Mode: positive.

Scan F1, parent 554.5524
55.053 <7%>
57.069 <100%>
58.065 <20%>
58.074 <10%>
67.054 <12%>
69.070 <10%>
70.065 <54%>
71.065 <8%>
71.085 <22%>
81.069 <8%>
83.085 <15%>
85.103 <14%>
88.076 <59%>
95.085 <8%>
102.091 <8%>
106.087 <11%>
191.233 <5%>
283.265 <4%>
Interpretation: Ion formula probably C35H72NO3+. Eluted at 3.1 min.
Assigned peaks: 55.053 C4H7+; 57.069 C4H9+; 67.054 C5H7+; 69.070 C5H9+; 71.085 C5H11+; 81.069 C6H9+; 83.085 C6H11+; 95.085 C7H11+

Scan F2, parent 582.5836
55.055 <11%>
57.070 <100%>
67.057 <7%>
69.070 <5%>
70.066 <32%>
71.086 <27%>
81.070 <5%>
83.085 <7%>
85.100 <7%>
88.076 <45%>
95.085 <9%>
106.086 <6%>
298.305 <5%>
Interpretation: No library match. Ranked ion formulas (unconfirmed): C37H76NO3+, score 0.47. By mass alone: 106.086 C4H12NO2+, 88.076 C4H10NO+, 85.100 C6H13+, 83.085 C6H11+, 71.086 C5H11+, 70.066 C4H8N+, 69.070 C5H9+, 57.070 C4H9+, 55.055 C4H7+. Possible markers: 70.066 (proline immonium). Eluted at 2.9 min.

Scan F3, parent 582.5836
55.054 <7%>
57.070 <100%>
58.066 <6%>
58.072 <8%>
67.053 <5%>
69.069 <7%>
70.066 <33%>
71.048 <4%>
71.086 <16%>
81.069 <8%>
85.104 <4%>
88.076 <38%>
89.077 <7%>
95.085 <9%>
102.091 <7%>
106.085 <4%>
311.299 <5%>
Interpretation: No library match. Ranked ion formulas (unconfirmed): C37H76NO3+, score 0.44. By mass alone: 95.085 C7H11+, 88.076 C4H10NO+, 71.086 C5H11+, 70.066 C4H8N+, 69.069 C5H9+, 58.066 C3H8N+, 57.070 C4H9+, 55.054 C4H7+. Possible markers: 70.066 (proline immonium). Eluted at 2.9 min.

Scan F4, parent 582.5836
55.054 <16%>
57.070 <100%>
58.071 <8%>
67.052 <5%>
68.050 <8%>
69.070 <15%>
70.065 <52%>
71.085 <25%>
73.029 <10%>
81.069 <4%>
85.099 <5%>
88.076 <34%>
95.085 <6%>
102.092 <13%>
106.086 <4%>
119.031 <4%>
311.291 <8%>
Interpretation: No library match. Ranked ion formulas (unconfirmed): C37H76NO3+, score 0.47. By mass alone: 88.076 C4H10NO+, 85.099 C6H13+, 73.029 C3H5O2+, 71.085 C5H11+, 70.065 C4H8N+, 69.070 C5H9+, 68.050 C4H6N+, 57.070 C4H9+, 55.054 C4H7+. Possible markers: 70.065 (proline immonium). Eluted at 3.0 min.

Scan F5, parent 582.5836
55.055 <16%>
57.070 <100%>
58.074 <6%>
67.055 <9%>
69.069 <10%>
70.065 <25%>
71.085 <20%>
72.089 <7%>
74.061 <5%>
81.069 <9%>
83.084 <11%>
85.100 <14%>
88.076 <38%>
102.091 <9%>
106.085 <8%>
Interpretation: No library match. Ranked ion formulas (unconfirmed): C37H76NO3+, score 0.41. By mass alone: 106.085 C4H12NO2+, 88.076 C4H10NO+, 85.100 C6H13+, 83.084 C6H11+, 71.085 C5H11+, 70.065 C4H8N+, 69.069 C5H9+, 67.055 C5H7+, 57.070 C4H9+, 55.055 C4H7+. Possible markers: 70.065 (proline immonium). Eluted at 3.0 min.

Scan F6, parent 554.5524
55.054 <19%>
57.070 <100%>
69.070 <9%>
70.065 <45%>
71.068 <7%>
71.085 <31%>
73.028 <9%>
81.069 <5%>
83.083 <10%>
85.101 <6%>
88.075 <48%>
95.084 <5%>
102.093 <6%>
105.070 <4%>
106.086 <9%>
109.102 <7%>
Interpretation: Ion formula probably C35H72NO3+. Eluted at 3.0 min.
Assigned peaks: 55.054 C4H7+; 57.070 C4H9+; 69.070 C5H9+; 71.085 C5H11+; 73.028 C3H5O2+; 81.069 C6H9+; 85.101 C6H13+; 95.084 C7H11+; 105.070 C8H9+; 109.102 C8H13+

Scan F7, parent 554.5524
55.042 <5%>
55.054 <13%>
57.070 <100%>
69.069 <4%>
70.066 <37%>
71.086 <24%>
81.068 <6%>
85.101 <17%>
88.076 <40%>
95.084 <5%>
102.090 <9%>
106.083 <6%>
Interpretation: Ion formula probably C35H72NO3+. Eluted at 3.1 min.
Assigned peaks: 55.054 C4H7+; 57.070 C4H9+; 69.069 C5H9+; 71.086 C5H11+; 81.068 C6H9+; 85.101 C6H13+; 95.084 C7H11+

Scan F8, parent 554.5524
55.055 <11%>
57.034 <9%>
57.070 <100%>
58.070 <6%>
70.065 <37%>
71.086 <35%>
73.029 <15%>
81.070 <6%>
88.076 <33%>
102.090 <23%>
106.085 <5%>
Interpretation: Ion formula probably C35H72NO3+. Eluted at 3.0 min.
Assigned peaks: 55.055 C4H7+; 57.034 C3H5O+; 57.070 C4H9+; 71.086 C5H11+; 73.029 C3H5O2+; 81.070 C6H9+

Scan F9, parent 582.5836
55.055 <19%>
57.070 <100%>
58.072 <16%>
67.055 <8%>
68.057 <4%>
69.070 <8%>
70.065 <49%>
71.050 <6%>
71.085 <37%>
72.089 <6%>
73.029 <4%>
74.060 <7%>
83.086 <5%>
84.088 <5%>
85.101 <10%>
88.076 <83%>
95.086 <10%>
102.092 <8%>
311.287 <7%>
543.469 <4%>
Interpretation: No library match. Ranked ion formulas (unconfirmed): C37H76NO3+, score 0.44. By mass alone: 95.086 C7H11+, 88.076 C4H10NO+, 85.101 C6H13+, 83.086 C6H11+, 74.060 C3H8NO+, 71.085 C5H11+, 70.065 C4H8N+, 69.070 C5H9+, 67.055 C5H7+, 57.070 C4H9+, 55.055 C4H7+. Possible markers: 70.065 (proline immonium). Eluted at 3.0 min.

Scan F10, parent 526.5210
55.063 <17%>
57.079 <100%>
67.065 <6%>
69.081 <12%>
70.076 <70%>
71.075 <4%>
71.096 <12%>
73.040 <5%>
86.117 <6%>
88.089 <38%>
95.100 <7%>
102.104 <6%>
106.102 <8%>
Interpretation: The ion is C33H68NO3+. A better scan would help confirm this. Some main peaks are unassigned, so the spectrum may be mixed. Eluted at 3.0 min.

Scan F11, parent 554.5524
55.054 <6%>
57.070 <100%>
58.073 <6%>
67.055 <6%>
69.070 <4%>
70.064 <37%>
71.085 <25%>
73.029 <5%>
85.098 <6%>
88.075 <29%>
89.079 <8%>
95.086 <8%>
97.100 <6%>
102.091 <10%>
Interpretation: Ion formula probably C35H72NO3+. Eluted at 3.0 min.
Assigned peaks: 55.054 C4H7+; 57.070 C4H9+; 67.055 C5H7+; 69.070 C5H9+; 71.085 C5H11+; 73.029 C3H5O2+; 95.086 C7H11+; 97.100 C7H13+

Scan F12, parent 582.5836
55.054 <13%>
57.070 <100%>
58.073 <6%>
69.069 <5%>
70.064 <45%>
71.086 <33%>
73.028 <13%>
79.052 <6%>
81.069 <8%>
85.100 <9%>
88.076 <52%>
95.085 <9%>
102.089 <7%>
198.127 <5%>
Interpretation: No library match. Ranked ion formulas (unconfirmed): C37H76NO3+, score 0.42. By mass alone: 88.076 C4H10NO+, 85.100 C6H13+, 73.028 C3H5O2+, 71.086 C5H11+, 70.064 C4H8N+, 57.070 C4H9+, 55.054 C4H7+. Possible markers: 70.064 (proline immonium). Eluted at 3.0 min.

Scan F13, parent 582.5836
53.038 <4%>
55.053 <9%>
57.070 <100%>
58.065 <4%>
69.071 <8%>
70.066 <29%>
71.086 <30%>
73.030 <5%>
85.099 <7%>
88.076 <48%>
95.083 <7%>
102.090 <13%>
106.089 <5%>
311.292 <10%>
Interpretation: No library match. Ranked ion formulas (unconfirmed): C37H76NO3+, score 0.49. By mass alone: 88.076 C4H10NO+, 71.086 C5H11+, 70.066 C4H8N+, 69.071 C5H9+, 57.070 C4H9+, 55.053 C4H7+. Possible markers: 70.066 (proline immonium). Eluted at 3.0 min.

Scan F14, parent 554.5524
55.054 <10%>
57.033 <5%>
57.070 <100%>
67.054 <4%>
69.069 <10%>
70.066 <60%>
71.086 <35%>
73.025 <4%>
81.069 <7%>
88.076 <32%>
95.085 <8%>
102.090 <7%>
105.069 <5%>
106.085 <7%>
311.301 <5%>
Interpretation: Ion formula probably C35H72NO3+. Eluted at 3.0 min.
Assigned peaks: 55.054 C4H7+; 57.033 C3H5O+; 57.070 C4H9+; 67.054 C5H7+; 69.069 C5H9+; 71.086 C5H11+; 81.069 C6H9+; 95.085 C7H11+; 105.069 C8H9+

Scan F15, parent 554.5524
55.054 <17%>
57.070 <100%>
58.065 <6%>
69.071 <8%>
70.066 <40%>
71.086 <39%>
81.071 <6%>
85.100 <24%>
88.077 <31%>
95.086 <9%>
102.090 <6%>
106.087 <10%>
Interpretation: Ion formula probably C35H72NO3+. Eluted at 3.0 min.
Assigned peaks: 55.054 C4H7+; 57.070 C4H9+; 69.071 C5H9+; 71.086 C5H11+; 81.071 C6H9+; 85.100 C6H13+; 95.086 C7H11+

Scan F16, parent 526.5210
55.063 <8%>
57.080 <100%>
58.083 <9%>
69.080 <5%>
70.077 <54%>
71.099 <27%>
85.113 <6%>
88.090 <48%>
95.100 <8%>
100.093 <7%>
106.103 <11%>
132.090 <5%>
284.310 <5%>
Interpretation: The ion is C33H68NO3+. A better scan would help confirm this. Some main peaks are unassigned, so the spectrum may be mixed. Eluted at 3.0 min.

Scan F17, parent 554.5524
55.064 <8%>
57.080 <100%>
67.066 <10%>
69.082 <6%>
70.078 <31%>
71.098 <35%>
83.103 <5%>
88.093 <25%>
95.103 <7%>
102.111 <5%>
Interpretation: Ion formula probably C35H72NO3+. A better scan would help confirm this. Some main peaks are unassigned, so the spectrum may be mixed. Eluted at 3.1 min.

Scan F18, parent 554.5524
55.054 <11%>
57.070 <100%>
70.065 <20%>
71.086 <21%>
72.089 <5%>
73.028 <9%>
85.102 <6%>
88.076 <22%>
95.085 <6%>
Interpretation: Ion formula probably C35H72NO3+. Eluted at 3.0 min.
Assigned peaks: 55.054 C4H7+; 57.070 C4H9+; 71.086 C5H11+; 73.028 C3H5O2+; 85.102 C6H13+; 95.085 C7H11+

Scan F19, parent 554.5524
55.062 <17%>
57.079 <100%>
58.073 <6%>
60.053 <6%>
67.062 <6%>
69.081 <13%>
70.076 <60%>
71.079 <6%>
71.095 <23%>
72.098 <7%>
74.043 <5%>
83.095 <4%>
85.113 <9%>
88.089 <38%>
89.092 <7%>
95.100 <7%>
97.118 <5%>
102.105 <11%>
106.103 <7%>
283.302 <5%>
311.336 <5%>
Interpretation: Ion formula probably C35H72NO3+. A better scan would help confirm this. Some main peaks are unassigned, so the spectrum may be mixed. Eluted at 3.0 min.

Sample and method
Source: Antarctic bacteria
MS platform: Agilent QTOF
Treatment: lipopolysaccharide (LPS)
Medium: ES
Dataset: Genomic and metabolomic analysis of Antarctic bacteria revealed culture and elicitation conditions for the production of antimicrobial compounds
